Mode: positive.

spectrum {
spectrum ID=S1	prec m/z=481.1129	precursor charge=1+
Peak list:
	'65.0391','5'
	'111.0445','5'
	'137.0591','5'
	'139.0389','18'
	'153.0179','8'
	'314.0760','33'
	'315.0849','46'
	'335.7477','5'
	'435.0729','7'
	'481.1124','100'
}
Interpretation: By mass alone: 139.0389 C7H7O3+, 111.0445 C6H7O2+, 65.0391 C5H5+. RT 5.0 min.

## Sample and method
Source given for the study: C57BL/6N
Acquired on: Q Exactive
Sample metadata: extract: methanol-water (1:1); latitude and longitude as deposited: 42.06 N, 87.67 W; method: C18 reverse phase, positive mode, Q Exactive; time: pre sleep deprivation; material: rodent bedding
Data set: ONR Primary - Stool
Keywords: sleep, GNPS, ONR, Stool, Metabolomics
